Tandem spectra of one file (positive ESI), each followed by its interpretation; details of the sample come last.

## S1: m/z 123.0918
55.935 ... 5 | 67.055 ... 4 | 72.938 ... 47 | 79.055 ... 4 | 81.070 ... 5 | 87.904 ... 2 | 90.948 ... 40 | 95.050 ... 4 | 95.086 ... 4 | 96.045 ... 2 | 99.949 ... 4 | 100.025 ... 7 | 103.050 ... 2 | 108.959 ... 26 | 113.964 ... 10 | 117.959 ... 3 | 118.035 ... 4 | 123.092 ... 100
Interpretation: Tentative composition C7H11N2+. The call may need more than this one scan. Some main peaks are unassigned, so the spectrum may be mixed. Retention 7.1 min.

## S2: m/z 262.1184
85.040 ... 13 "C3H5N2O+" | 109.901 ... 6 | 130.065 ... 16 "C9H8N+" | 132.081 ... 28 "C9H10N+" | 138.979 ... 5 | 146.060 ... 23 "C9H8NO+" | 159.091 ... 11 "C10H11N2+" | 187.087 ... 8 "C11H11N2O+ (loss of C2H5NO2)" | 188.070 ... 100 "C11H10NO2+ (loss of C2H6N2O)" | 205.097 ... 31 "C11H13N2O2+ (loss of C2H3NO)" | 216.114 ... 16 "C12H14N3O+ (loss of CH2O2)" | 244.109 ... 7 "C13H14N3O2+ (loss of H2O)" | 262.119 ... 18 "C13H16N3O3+ (precursor)"
Interpretation: [M+H]+ of C13H15N3O3; a weak lead is Glycyl-tryptophan, NCC(=O)NC(Cc1c[nH]c2ccccc12)C(=O)O or something close to it. Likely class: Carboxylic acids and derivatives. (p = 0.68). Retention 7.0 min.
Ranked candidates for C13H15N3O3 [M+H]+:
- Glycyl-tryptophan, NCC(=O)NC(Cc1c[nH]c2ccccc12)C(=O)O 0.68
- something else 0.32

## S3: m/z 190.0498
70.066 ... 15 | 102.469 ... 4 | 110.156 ... 3 | 162.055 ... 100 "C9H8NO2+ (loss of CO)" | 170.445 ... 4 | 190.049 ... 76 "C10H8NO3+ (precursor)"
Interpretation: Likely formula C10H7NO3 ([M+H]+, ion C10H8NO3+). A better scan would help confirm this. (p = 0.89). Retention 7.0 min.
Ranked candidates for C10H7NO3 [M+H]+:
- Kynurenic acid, O=C(O)c1cc(=O)c2ccccc2[nH]1 0.35
- (8-hydroxyquinolin-2-yl) formate, O=COc1ccc2cccc(O)c2n1 0.05
- 8-hydroxy-2-quinolinecarboxylic acid, O=C(O)c1ccc2cccc(O)c2n1 0.03
- something else 0.57

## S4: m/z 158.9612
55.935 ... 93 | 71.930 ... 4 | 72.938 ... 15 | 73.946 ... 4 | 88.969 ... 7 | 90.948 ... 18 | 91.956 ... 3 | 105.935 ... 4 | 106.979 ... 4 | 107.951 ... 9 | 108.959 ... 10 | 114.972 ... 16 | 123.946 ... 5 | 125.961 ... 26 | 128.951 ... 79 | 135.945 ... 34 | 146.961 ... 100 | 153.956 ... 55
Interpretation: Likely inorganic or metal-containing ion. (p = 0.80). Retention 7.3 min.

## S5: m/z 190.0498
70.066 ... 15 | 92.012 ... 8 | 152.059 ... 5 | 162.055 ... 100 "C9H8NO2+ (loss of CO)" | 190.050 ... 83 "C10H8NO3+ (precursor)"
Interpretation: Likely formula C10H7NO3 ([M+H]+, ion C10H8NO3+). (p = 0.89). Retention 7.1 min.
Ranked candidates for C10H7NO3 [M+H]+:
- Kynurenic acid, O=C(O)c1cc(=O)c2ccccc2[nH]1 0.38
- (8-hydroxyquinolin-2-yl) formate, O=COc1ccc2cccc(O)c2n1 0.08
- 8-hydroxy-2-quinolinecarboxylic acid, O=C(O)c1ccc2cccc(O)c2n1 0.05
- something else 0.49

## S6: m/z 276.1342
132.081 ... 7 "C9H10N+" | 146.060 ... 19 "C9H8NO+" | 188.071 ... 100 "C11H10NO2+ (loss of C3H8N2O)" | 205.097 ... 35 "C11H13N2O2+ (loss of C3H5NO)" | 274.109 ... 6 | 276.134 ... 15 "C14H18N3O3+ (precursor)"
Interpretation: Likely Alanyl-tryptophan, CC(N)C(=O)NC(Cc1c[nH]c2ccccc12)C(=O)O or a close isomer (C14H17N3O3, [M+H]+). Likely class: Carboxylic acids and derivatives. (p = 0.74). Retention 7.2 min.
Ranked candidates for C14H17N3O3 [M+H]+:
- Alanyl-tryptophan, CC(N)C(=O)NC(Cc1c[nH]c2ccccc12)C(=O)O 0.74
- something else 0.26

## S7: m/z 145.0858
53.003 ... 3 | 57.034 ... 57 "C3H5O+ (loss of C4H8O2)" | 57.071 ... 3 | 62.930 ... 5 | 71.050 ... 100 "C4H7O+ (loss of C3H6O2)" | 72.046 ... 4 | 89.060 ... 44 "C4H9O2+ (loss of C3H4O)" | 96.022 ... 3 | 99.044 ... 4 "C5H7O2+ (loss of C2H6O)" | 121.966 ... 30 | 122.020 ... 14 | 145.086 ... 58 "C7H13O3+ (precursor)"
Interpretation: The ion is C7H13O3+. (p = 1.00). Retention 7.3 min.
Ranked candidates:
- 1-butyrylglycerol, CCCC(=O)OCC(O)CO as [M+H-H2O]+ 0.21
- 3-oxopropyl butanoate, CCCC(=O)OCCC=O as [M+H]+ 0.03
- something else 0.76

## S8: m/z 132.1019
62.930 ... 7 | 66.913 ... 3 | 69.071 ... 5 "C5H9+ (loss of CH5NO2)" | 72.082 ... 4 | 72.938 ... 4 | 86.097 ... 100 "C5H12N+ (loss of CH2O2)" | 90.904 ... 26 | 99.004 ... 4 | 108.914 ... 7 | 113.964 ... 4 | 122.020 ... 3
Interpretation: [M+H]+ of C6H13NO2; a weak lead is Leucine, CC(C)CC(N)C(=O)O or something close to it. Likely class: Carboxylic acids and derivatives. (p = 0.56). Retention 7.1 min.
Ranked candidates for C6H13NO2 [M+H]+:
- Leucine, CC(C)CC(N)C(=O)O 0.56
- Isoleucine, CCC(C)C(N)C(=O)O 0.10
- something else 0.34

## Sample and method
Instrument: Q Exactive
Sample: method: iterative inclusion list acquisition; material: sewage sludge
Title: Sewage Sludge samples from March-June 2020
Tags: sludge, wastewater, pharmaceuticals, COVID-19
